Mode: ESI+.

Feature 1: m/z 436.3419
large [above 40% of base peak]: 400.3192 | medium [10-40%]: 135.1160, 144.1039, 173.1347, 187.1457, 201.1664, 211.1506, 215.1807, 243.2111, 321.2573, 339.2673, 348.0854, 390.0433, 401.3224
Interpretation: Ion formula C26H46NO4+; adduct and structure open. This scan alone may not settle the call. tR 5.3 min.

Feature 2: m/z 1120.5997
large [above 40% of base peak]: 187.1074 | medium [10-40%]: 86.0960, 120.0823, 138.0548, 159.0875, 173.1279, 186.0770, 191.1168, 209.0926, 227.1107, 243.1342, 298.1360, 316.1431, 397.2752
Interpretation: Small ions: 138.0548 C7H8NO2+, 86.0960 C5H12N+. No confident formula. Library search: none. tR 5.5 min.

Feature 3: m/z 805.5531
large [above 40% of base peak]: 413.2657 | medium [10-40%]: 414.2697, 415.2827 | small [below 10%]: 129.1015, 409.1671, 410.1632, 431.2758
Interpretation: Tentative composition C48H76NaO8+. What was isolated is the M+2 isotope of that ion. Confidence 0.81. tR 5.7 min.

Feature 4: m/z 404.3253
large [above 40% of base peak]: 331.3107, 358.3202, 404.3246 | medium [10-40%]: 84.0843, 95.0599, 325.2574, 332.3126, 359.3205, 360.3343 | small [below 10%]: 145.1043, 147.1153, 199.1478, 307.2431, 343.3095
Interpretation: Neutral losses: CH2O2 to 358.3202. Small ions: 95.0599 C5H7N2+. No confident formula. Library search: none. tR 5.7 min.

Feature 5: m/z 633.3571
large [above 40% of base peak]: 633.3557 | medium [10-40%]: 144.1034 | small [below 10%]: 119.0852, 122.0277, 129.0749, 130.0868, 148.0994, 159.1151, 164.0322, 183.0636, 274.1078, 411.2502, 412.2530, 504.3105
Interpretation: Small ions: 130.0868 C6H12NO2+, 119.0852 C9H11+. No confident formula. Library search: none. tR 5.9 min.

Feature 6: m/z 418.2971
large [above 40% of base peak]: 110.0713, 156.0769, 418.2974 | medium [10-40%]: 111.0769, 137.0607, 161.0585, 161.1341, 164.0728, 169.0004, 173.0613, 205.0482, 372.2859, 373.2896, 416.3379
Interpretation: Small ions: 156.0769 C6H10N3O2+, 110.0713 C5H8N3+. No confident formula. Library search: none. tR 6.0 min.

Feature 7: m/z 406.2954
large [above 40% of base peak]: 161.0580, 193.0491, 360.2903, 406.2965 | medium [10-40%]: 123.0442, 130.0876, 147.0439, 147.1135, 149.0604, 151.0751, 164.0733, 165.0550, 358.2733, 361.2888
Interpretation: Tentative composition C24H40NO4+. This scan alone may not settle the call. Confidence 0.88. tR 6.0 min.
Peaks:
406.2965 precursor
360.2903 C23H38NO2+
358.2733 C23H36NO2+
193.0491 C10H9O4+
165.0550 C9H9O3+
151.0751 C9H11O2+
149.0604 C9H9O2+
147.0439 C9H7O2+
123.0442 C7H7O2+

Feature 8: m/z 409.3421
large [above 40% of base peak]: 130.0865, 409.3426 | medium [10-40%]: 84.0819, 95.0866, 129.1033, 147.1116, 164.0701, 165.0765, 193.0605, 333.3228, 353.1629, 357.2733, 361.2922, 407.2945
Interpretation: Probably FA 18:2 amide of lysine, C24H44N2O3, as [M+H]+. tR 6.1 min.

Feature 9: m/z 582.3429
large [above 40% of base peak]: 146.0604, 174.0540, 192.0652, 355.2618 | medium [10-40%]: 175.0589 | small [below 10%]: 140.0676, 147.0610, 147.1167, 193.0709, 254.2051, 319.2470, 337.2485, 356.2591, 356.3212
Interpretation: Likely formula C34H47NO7 ([M+H]+, ion C34H48NO7+). This scan alone may not settle the call. Confidence 0.91. tR 6.1 min.
Structure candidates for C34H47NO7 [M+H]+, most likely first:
CC(CCC(=O)O)C1CCC2C3C(O)CC4CC(OC(=O)CC5C(=O)Nc6ccccc65)CCC4(C)C3CC(O)C12C (in silico), p=0.15
something else, p=0.85
Peaks:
356.2591 C23H34NO2+
355.2618 C24H35O2+
319.2470 C17H35O5+
192.0652 C10H10NO3+
174.0540 C10H8NO2+
147.1167 C11H15+
146.0604 C9H8NO+

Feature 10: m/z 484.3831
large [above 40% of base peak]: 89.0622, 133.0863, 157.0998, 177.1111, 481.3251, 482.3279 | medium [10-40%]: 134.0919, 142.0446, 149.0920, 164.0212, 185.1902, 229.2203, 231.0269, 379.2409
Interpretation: Small ions: 149.0920 C5H13N2O3+, 133.0863 C6H13O3+. No confident formula. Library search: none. tR 6.5 min.

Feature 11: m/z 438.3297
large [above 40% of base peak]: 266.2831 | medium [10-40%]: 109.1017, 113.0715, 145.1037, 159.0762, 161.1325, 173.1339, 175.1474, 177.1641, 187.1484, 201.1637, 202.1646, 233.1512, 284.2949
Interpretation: Small ions: 161.1325 C12H17+, 159.0762 C6H11N2O3+, 113.0715 C5H9N2O+, 109.1017 C8H13+. No confident formula. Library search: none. tR 6.6 min.

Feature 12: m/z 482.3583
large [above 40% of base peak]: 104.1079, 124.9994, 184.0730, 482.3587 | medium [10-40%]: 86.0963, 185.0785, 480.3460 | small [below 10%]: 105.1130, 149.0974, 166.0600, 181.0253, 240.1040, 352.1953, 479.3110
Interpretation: Probably LPC O-16:0, C24H52NO6P, as [M+H]+. This scan alone may not settle the call. Confidence 0.81. tR 6.7 min.
Peaks:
482.3587 precursor
184.0730 C5H15NO4P+
181.0253 C5H10O5P+
124.9994 C2H6O4P+
104.1079 C5H14NO+
86.0963 C5H12N+

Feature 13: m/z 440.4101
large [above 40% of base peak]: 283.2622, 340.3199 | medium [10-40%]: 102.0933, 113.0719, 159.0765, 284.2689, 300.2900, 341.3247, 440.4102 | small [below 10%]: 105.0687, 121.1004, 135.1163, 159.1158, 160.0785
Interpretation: Tentative composition C27H54NO3+. Confidence 0.54. tR 7.0 min.
Peaks:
440.4102 precursor
340.3199 C21H42NO2+
300.2900 C18H38NO2+
283.2622 C18H35O2+
135.1163 C10H15+
121.1004 C9H13+

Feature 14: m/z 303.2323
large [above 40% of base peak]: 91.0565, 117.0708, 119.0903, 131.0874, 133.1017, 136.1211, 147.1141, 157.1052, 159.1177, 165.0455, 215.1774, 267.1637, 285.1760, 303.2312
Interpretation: Ion formula C20H31O2+; adduct and structure open. This scan alone may not settle the call. tR 7.6 min.

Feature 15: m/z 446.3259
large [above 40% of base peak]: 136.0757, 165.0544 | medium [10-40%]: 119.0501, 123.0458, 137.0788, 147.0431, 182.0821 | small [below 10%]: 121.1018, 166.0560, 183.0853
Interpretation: Ion formula C27H44NO4+; adduct and structure open. This scan alone may not settle the call. Confidence 0.91. tR 7.6 min.
Peaks:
182.0821 C9H12NO3+
165.0544 C9H9O3+
136.0757 C8H10NO+
121.1018 C9H13+
119.0501 C8H7O+

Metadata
Source: Mus musculus
MS platform: impact
Study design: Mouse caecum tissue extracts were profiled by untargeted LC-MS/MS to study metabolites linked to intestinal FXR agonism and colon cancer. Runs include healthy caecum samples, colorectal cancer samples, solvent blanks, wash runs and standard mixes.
Health: healthy
Material: caecum tissue
Method: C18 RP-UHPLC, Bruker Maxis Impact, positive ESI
Extract: methanol-water (1:1)
Title: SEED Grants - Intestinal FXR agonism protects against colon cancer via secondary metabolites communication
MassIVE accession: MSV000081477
